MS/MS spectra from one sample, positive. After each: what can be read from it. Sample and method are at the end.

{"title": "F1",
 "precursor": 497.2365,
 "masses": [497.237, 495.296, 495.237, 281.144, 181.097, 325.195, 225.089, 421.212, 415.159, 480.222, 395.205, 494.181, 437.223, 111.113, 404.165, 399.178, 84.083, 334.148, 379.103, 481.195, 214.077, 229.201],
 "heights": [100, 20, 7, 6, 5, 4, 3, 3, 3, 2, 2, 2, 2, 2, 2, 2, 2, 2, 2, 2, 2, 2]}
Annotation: No formula scored well. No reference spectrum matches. Eluted at 2.9 min.

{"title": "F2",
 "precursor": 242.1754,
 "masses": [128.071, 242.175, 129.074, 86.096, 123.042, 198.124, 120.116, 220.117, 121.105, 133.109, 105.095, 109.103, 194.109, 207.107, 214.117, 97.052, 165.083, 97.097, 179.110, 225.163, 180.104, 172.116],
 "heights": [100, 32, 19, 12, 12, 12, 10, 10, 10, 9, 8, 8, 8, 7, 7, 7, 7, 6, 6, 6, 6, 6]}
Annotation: Ion formula probably C13H24NO3+. Confidence 0.82. Eluted at 3.0 min.
Annotated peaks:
  m/z 86.096 C5H12N+
  m/z 128.071 C6H10NO2+
  m/z 242.175 precursor

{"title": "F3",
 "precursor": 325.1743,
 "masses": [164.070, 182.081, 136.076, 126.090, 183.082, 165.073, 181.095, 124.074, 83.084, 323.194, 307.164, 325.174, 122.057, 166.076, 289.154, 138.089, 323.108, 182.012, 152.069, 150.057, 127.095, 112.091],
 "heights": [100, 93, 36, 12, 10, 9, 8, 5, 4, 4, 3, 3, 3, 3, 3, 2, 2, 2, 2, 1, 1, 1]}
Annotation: Ion formula probably C16H25N2O5+. This ion alone may not settle the call. Confidence 0.55. Eluted at 3.0 min.
Annotated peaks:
  m/z 126.090 C7H12NO+
  m/z 136.076 C8H10NO+
  m/z 164.070 C9H10NO2+
  m/z 182.081 C9H12NO3+
  m/z 325.174 precursor

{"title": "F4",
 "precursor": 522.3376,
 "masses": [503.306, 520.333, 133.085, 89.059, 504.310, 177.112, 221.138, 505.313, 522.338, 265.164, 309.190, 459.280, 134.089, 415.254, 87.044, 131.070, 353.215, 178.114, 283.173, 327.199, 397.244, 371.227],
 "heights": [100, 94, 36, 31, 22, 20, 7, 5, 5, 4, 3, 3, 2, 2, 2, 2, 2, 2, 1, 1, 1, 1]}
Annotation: Ion formula probably C22H50NO12+. The selected precursor is its M+2 isotope peak. Confidence 0.57. Eluted at 3.0 min.

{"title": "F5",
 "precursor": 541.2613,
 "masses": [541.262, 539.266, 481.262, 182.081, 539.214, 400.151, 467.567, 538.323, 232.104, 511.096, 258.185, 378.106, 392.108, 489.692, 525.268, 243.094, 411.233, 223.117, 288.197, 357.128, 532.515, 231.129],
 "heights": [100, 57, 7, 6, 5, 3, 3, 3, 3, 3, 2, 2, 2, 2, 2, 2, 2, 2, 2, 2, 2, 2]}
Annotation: Ion formula probably C22H46KO12+. This scan alone may not settle the call. Eluted at 3.0 min.

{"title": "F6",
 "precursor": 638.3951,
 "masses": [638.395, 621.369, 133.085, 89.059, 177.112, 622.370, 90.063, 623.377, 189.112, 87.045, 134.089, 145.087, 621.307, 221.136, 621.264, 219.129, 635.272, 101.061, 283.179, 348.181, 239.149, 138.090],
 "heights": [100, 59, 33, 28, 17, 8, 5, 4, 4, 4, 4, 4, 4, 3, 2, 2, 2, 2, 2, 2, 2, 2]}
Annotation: Ion C27H60NO15+, likely [M+NH4]+ of C27H56O15; structure open. Confidence 0.75. Eluted at 3.0 min.
Annotated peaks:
  m/z 89.059 C4H9O2+
  m/z 133.085 C6H13O3+
  m/z 177.112 C8H17O4+
  m/z 189.112 C9H17O4+
  m/z 621.369 C27H57O15+ (loss of NH3)
  m/z 638.395 precursor

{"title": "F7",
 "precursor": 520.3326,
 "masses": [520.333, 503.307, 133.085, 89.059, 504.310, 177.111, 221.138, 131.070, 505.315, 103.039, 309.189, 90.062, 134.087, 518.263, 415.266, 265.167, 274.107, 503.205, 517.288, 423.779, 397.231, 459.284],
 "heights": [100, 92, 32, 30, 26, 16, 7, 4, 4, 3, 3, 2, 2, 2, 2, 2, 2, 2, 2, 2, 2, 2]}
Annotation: Likely undecaethylene glycol, OCCOCCOCCOCCOCCOCCOCCOCCOCCOCCOCCO (C22H46O12, [M+NH4]+). Class: Organooxygen compounds. Confidence 0.85. Eluted at 3.1 min.
Annotated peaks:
  m/z 89.059 C4H9O2+
  m/z 131.070 C6H11O3+
  m/z 133.085 C6H13O3+
  m/z 177.111 C8H17O4+
  m/z 221.138 C10H21O5+
  m/z 503.307 C22H47O12+ (loss of NH3)
  m/z 520.333 precursor
Structure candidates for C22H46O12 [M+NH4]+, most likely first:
  undecaethylene glycol, OCCOCCOCCOCCOCCOCCOCCOCCOCCOCCOCCO, p=0.85
  not listed, p=0.15

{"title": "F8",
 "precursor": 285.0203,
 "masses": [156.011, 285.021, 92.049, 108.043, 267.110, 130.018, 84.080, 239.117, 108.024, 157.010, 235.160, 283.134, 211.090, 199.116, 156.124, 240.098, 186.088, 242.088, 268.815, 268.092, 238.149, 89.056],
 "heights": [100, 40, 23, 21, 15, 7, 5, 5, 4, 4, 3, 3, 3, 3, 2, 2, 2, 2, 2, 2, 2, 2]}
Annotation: Likely Sulfachloropyridazine, Nc1ccc(S(=O)(=O)Nc2ccc(Cl)nn2)cc1 (C10H9ClN4O2S, [M+H]+). Confidence 0.87. Eluted at 3.1 min.
Annotated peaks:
  m/z 92.049 C6H6N+
  m/z 108.043 C6H6NO+
  m/z 156.011 C6H6NO2S+
  m/z 285.021 precursor
Structure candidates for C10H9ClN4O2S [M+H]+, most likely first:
  Sulfachloropyridazine, Nc1ccc(S(=O)(=O)Nc2ccc(Cl)nn2)cc1, p=0.87
  Sulfaclozine, Nc1ccc(S(=O)(=O)Nc2cncc(Cl)n2)cc1, p=0.04
  not listed, p=0.09

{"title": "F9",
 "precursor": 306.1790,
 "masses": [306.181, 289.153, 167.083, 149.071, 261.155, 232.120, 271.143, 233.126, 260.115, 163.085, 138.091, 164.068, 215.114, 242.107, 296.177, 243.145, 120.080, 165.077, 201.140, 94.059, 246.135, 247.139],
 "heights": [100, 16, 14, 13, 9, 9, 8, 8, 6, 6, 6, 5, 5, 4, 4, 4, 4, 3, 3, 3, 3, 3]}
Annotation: Ion formula probably C16H24N3O3+. This scan alone may not settle the call. Eluted at 3.1 min.

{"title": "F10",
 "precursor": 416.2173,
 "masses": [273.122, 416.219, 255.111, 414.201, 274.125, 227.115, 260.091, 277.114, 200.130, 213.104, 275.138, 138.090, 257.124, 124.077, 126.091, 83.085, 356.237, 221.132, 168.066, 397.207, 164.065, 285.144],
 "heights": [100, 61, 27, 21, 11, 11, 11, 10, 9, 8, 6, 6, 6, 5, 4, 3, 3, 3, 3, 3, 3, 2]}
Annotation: Ion formula probably C22H30N3O5+. Confidence 0.62. Eluted at 3.1 min.
Annotated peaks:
  m/z 138.090 C8H12NO+
  m/z 227.115 C11H17NO4+•
  m/z 255.111 C15H15N2O2+
  m/z 260.091 C14H14NO4+
  m/z 273.122 C15H17N2O3+
  m/z 275.138 C15H19N2O3+
  m/z 416.219 precursor

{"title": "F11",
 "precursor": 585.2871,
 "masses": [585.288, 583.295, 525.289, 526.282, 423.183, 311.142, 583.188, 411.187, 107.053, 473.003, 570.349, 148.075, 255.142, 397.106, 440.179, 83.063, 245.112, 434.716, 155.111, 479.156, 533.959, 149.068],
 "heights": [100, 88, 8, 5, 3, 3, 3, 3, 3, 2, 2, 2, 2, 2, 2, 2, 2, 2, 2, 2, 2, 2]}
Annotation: Ion formula probably C24H50KO13+. This scan alone may not settle the call. Eluted at 3.1 min.

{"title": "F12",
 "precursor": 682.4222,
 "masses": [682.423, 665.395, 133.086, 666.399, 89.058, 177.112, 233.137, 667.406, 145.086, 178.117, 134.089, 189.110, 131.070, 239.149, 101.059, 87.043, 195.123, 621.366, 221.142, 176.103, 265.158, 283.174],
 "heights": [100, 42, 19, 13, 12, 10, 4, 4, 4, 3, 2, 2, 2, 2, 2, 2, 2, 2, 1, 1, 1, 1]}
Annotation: Ion C29H64NO16+, likely [M+NH4]+ of C29H60O16; structure open. Confidence 0.75. Eluted at 3.1 min.
Annotated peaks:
  m/z 87.043 C4H7O2+
  m/z 101.059 C5H9O2+
  m/z 131.070 C6H11O3+
  m/z 133.086 C6H13O3+
  m/z 145.086 C7H13O3+
  m/z 177.112 C8H17O4+
  m/z 233.137 C11H21O5+
  m/z 239.149 C10H23O6+
  m/z 665.395 C29H61O16+ (loss of NH3)
  m/z 682.423 precursor
Structure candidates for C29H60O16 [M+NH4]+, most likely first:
  OCCOCCOCCOCCOCCOCCOCCOCC(O)COCCOCCOCCOCCOCCOCCO (in silico), p=0.11
  not listed, p=0.89

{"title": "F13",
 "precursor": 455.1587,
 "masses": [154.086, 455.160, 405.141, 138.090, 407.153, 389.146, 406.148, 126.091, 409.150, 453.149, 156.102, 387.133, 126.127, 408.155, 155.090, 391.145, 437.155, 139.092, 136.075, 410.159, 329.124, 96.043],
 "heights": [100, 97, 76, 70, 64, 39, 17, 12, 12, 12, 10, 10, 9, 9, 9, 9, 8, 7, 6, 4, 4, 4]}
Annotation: Neutral losses: CH4S to 407.153. Fragments with one fitting formula: 156.102 C8H14NO2+, 154.086 C8H12NO2+, 126.127 C8H16N+, 126.091 C7H12NO+. No formula scored well. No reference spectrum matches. Eluted at 3.1 min.

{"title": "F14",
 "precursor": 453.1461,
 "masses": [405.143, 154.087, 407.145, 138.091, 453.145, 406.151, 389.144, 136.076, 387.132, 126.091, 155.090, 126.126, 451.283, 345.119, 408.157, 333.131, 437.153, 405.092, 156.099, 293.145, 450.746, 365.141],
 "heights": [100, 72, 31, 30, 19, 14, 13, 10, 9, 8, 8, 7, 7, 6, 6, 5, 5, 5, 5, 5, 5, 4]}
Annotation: Neutral losses: CH4S to 405.143. Fragments with one fitting formula: 154.087 C8H12NO2+, 138.091 C8H12NO+, 126.126 C8H16N+. No formula scored well. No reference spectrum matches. Eluted at 3.1 min.

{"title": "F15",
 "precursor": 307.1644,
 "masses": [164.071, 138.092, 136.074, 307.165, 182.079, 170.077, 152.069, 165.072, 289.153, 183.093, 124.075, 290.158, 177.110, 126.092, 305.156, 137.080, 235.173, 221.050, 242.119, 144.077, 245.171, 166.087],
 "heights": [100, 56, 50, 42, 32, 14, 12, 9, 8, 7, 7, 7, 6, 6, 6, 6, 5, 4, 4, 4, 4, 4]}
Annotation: Ion formula probably C16H23N2O4+. This scan alone may not settle the call. Confidence 0.82. Eluted at 3.2 min.
Annotated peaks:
  m/z 124.075 C7H10NO+
  m/z 136.074 C8H10NO+
  m/z 164.071 C9H10NO2+
  m/z 289.153 C16H21N2O3+ (loss of H2O)
  m/z 307.165 precursor

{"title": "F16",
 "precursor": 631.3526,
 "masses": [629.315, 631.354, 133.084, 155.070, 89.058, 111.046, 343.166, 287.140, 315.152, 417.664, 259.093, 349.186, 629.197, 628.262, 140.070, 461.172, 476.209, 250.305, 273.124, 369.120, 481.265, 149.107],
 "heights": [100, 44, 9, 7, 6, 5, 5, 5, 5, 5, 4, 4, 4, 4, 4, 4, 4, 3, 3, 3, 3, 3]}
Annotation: Ion formula probably C28H55O15+. This scan alone may not settle the call. Much of the strong signal is not assigned to this ion. Eluted at 3.2 min.

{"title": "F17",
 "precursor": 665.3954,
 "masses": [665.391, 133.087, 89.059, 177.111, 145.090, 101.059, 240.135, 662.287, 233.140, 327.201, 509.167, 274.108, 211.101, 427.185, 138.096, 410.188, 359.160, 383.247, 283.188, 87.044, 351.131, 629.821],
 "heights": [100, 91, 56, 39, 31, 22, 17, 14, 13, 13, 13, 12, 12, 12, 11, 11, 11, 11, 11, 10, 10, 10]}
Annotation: Ion formula probably C29H61O16+. This scan alone may not settle the call. Eluted at 3.2 min.

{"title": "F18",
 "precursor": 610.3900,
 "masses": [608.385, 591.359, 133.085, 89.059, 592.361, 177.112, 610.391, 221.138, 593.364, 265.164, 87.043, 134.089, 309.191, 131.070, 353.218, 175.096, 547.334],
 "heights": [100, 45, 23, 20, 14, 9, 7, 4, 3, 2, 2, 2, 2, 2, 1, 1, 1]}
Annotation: Tentatively HO-PEG13-OH, OCCOCCOCCOCCOCCOCCOCCOCCOCCOCCOCCOCCOCCO (C26H54O14, [M+NH4]+). The selected precursor is its M+2 isotope peak. Confidence 0.70. Eluted at 3.2 min.

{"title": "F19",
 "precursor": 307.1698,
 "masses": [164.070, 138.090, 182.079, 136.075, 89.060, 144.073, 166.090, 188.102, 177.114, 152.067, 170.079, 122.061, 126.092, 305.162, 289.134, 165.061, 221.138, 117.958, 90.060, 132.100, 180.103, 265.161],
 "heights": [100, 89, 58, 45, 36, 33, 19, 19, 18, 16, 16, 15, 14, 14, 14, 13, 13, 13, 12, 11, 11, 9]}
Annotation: Fragments with one fitting formula: 89.060 C4H9O2+. Possible markers: 89.060 (polyethylene glycol unit). No formula scored well. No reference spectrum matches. Eluted at 3.2 min.

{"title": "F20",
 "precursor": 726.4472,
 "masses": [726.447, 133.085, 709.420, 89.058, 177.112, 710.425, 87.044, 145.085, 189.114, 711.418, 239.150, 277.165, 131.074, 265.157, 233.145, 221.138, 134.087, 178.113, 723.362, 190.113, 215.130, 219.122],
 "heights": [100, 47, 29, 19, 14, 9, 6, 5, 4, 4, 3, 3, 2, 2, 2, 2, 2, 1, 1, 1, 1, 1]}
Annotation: Ion formula probably C31H68NO17+. This scan alone may not settle the call. Confidence 0.71. Eluted at 3.2 min.
Annotated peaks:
  m/z 87.044 C4H7O2+
  m/z 89.058 C4H9O2+
  m/z 133.085 C6H13O3+
  m/z 145.085 C7H13O3+
  m/z 177.112 C8H17O4+
  m/z 221.138 C10H21O5+
  m/z 265.157 C19H21O+
  m/z 277.165 C13H25O6+
  m/z 709.420 C31H65O17+ (loss of NH3)
  m/z 726.447 precursor

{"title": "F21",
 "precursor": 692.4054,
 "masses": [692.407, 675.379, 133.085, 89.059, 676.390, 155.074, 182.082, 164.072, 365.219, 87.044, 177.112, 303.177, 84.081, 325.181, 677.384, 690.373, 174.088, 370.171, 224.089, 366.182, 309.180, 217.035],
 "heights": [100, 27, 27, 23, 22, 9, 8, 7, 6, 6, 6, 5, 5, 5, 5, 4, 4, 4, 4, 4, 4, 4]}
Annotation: Composition C30H62NO16+; not identified further. This scan alone may not settle the call. Confidence 0.93. Eluted at 3.2 min.
Annotated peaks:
  m/z 87.044 C4H7O2+
  m/z 89.059 C4H9O2+
  m/z 133.085 C6H13O3+
  m/z 177.112 C8H17O4+
  m/z 217.035 C8H9O7+
  m/z 325.181 C21H25O3+
  m/z 365.219 C20H31NO5+•
  m/z 366.182 C23H26O4+•
  m/z 370.171 C14H28NO10+
  m/z 675.379 C30H59O16+ (loss of NH3)
  m/z 692.407 precursor

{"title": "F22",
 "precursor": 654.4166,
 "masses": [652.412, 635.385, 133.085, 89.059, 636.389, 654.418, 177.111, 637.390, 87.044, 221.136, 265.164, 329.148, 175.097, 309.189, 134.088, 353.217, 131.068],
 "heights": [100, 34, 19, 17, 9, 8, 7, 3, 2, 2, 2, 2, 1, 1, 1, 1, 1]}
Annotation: Likely HO-PEG14-OH, OCCOCCOCCOCCOCCOCCOCCOCCOCCOCCOCCOCCOCCOCCO (C28H58O15, [M+NH4]+). Class: Organooxygen compounds. The selected precursor is its M+2 isotope peak. Confidence 0.79. Eluted at 3.2 min.

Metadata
Source: Homo sapiens
Mass spectrometer: maXis
Study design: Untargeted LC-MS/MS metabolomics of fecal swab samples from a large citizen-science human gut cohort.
Clinical group: unhealthy (not otherwise specified)
Extract: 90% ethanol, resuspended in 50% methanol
Material: feces
Project: AmericanGut3K dataset
Tags: Fecal
